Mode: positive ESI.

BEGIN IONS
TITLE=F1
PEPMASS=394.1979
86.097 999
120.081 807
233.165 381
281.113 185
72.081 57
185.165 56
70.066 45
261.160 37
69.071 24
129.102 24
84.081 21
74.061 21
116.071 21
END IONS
Tentatively Ile-Phe-Asp, CCC(C)C(N)C(=O)NC(Cc1ccccc1)C(=O)NC(CC(=O)O)C(=O)O or a related isomer (C19H27N3O6, [M+H]+). Class: Carboxylic acids and derivatives. Estimated probability 0.52. Retention 8.8 min.
Chance of each structure for C19H27N3O6 [M+H]+: Ile-Phe-Asp, CCC(C)C(N)C(=O)NC(Cc1ccccc1)C(=O)NC(CC(=O)O)C(=O)O: 0.52 | Leu-Phe-Asp, CC(C)CC(N)C(=O)NC(Cc1ccccc1)C(=O)NC(CC(=O)O)C(=O)O: 0.09 | something else: 0.39
Annotated peaks: 281.113 C13H17N2O5+ | 233.165 C14H21N2O+ | 185.165 C10H21N2O+ | 120.081 C8H10N+ | 86.097 C5H12N+ | 72.081 C4H10N+ | 70.066 C4H8N+

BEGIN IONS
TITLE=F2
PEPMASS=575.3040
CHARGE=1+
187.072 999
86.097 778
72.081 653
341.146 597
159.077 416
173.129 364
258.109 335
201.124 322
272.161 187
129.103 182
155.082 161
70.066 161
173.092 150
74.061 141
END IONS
Likely formula C24H42N6O10 ([M+H]+, ion C24H43N6O10+). Estimated probability 0.71. Retention 8.9 min.
Annotated peaks: 272.161 C12H22N3O4+ | 258.109 C10H16N3O5+ | 201.124 C9H17N2O3+ | 187.072 C7H11N2O4+ | 173.129 C8H17N2O2+ | 173.092 C7H13N2O3+ | 159.077 C6H11N2O3+ | 155.082 C7H11N2O2+ | 129.103 C6H13N2O+ | 86.097 C5H12N+ | 74.061 C3H8NO+ | 72.081 C4H10N+ | 70.066 C4H8N+

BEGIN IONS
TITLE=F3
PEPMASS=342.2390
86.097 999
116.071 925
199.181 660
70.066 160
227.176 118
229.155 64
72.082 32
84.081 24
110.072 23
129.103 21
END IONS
Tentatively Ile-Ile-Pro, CCC(C)C(N)C(=O)NC(C(=O)N1CCCC1C(=O)O)C(C)CC or a related isomer (C17H31N3O4, [M+H]+). Class: Carboxylic acids and derivatives. Estimated probability 0.53. Retention 8.9 min.
Chance of each structure for C17H31N3O4 [M+H]+: Ile-Ile-Pro, CCC(C)C(N)C(=O)NC(C(=O)N1CCCC1C(=O)O)C(C)CC: 0.23 | Ile-Leu-Pro, CCC(C)C(N)C(=O)NC(CC(C)C)C(=O)N1CCCC1C(=O)O: 0.08 | Leu-Ile-Pro, CCC(C)C(NC(=O)C(N)CC(C)C)C(=O)N1CCCC1C(=O)O: 0.05 | Leu-Leu-Pro, CC(C)CC(N)C(=O)NC(CC(C)C)C(=O)N1CCCC1C(=O)O: 0.05 | something else: 0.59
Annotated peaks: 229.155 C11H21N2O3+ | 227.176 C12H23N2O2+ | 199.181 C11H23N2O+ | 116.071 C5H10NO2+ | 86.097 C5H12N+ | 70.066 C4H8N+

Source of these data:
Organism: Mus musculus
MS platform: Q-Exactive
Study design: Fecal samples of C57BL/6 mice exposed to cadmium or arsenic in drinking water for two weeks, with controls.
Time: 2 weeks exposure
Strain: C57BL/6
Medium: drinking water
Material: feces
Method: nanoLC Q-Exactive positive DDA
Data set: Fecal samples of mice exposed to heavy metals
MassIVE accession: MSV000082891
